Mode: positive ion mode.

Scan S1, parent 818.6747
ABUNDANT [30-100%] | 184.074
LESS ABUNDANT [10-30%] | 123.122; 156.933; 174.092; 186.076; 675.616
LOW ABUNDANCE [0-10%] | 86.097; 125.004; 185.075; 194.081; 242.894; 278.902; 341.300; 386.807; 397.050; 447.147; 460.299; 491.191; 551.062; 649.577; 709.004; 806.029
Fragments: 194.081 C10H12NO3+, 184.074 C5H15NO4P+, 174.092 C11H12NO+, 86.097 C5H12N+. A weak lead: SM 40:2;O3, C45H89N2O7P, [M+NH4]+. Confidence 0.58. Retention 13.4 min.

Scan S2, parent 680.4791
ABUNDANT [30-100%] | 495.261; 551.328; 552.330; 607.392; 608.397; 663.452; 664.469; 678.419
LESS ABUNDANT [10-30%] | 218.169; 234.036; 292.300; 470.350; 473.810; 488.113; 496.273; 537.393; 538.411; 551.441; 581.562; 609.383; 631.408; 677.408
Tentatively Tris(2,4-di-tert-butylphenyl)phosphate, CC(C)(C)c1ccc(OP(=O)(Oc2ccc(C(C)(C)C)cc2C(C)(C)C)Oc2ccc(C(C)(C)C)cc2C(C)(C)C)c(C(C)(C)C)c1 (C42H63O4P, [M+NH4]+). Retention 12.8 min.

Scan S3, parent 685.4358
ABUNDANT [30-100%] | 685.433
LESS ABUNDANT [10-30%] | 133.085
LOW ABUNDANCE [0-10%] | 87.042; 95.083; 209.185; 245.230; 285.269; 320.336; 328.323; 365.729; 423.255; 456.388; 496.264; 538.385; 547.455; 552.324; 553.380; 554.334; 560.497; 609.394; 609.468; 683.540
Composition C42H63NaO4P+; not identified further. This ion alone may not settle the call. Retention 12.8 min.

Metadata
Organism listed for the study: Homo sapiens
Acquired on: maXis
Preparation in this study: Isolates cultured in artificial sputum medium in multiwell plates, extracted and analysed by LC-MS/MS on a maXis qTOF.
Material: culture
Medium: artificial sputum medium
Title: CF Strains ASM Media
Keywords: Cystic Fibrosis, isolates, pathogen
